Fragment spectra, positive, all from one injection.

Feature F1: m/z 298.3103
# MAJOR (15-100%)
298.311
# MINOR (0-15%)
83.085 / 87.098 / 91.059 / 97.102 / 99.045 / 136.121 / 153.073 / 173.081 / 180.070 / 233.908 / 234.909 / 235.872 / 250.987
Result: Composition C19H40NO+; not identified further. This scan alone may not settle the call. Eluted at 453 s.

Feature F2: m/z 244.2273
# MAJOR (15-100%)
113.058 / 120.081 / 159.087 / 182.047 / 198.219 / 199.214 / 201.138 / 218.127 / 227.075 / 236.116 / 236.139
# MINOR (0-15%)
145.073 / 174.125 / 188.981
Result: Fragments: 198.219 C13H28N+, 113.058 C6H9O2+. Best ion formula, uncertain: C14H30NO2+. Eluted at 208 s.

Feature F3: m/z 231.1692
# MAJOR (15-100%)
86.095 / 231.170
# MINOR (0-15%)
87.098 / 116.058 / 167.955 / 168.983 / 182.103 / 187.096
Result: Likely formula C11H22N2O3 ([M+H]+, ion C11H23N2O3+). Likely class: Carboxylic acids and derivatives. This scan alone may not settle the call. (p = 0.84). Eluted at 485 s.
Candidates for C11H22N2O3 [M+H]+, with the chance of each: 0.42 H-Ile-Val-OH, CCC(C)C(N)C(=O)NC(C(=O)O)C(C)C | 0.05 Leucylvaline, CC(C)CC(N)C(=O)NC(C(=O)O)C(C)C | 0.53 not listed

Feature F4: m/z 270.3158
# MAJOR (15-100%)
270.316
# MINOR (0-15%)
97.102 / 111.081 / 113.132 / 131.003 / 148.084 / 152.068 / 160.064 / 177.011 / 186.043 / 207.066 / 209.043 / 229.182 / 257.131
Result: Fragments: 113.132 C8H17+, 97.102 C7H13+. Best ion formula, uncertain: C18H40N+. Eluted at 303 s.

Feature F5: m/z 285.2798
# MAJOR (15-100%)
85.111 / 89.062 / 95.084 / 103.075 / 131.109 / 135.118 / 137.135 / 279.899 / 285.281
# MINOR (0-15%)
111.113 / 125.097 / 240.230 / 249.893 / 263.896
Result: Best ion formula, uncertain: C18H37O2+. This scan alone may not settle the call. Eluted at 445 s.

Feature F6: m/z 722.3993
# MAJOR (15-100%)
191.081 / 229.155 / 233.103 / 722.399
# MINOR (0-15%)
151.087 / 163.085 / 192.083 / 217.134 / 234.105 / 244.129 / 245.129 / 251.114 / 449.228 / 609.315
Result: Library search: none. Formula candidates: C40H56N3O9+ (96% of fragment height). Eluted at 164 s.

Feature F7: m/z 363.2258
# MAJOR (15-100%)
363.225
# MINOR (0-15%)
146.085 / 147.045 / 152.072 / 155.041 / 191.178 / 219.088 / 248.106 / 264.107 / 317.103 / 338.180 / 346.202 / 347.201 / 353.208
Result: Composition C18H32N2NaO4+; not identified further. Another ion of the same compound would help confirm this. Eluted at 241 s.

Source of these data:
Organism: Escherichia coli
Acquired on: maXis 4G
Preparation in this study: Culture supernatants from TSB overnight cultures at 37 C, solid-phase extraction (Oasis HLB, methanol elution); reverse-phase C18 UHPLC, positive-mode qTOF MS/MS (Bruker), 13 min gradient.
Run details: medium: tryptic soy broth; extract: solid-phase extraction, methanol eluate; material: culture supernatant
Study: AMG Bloom Attack
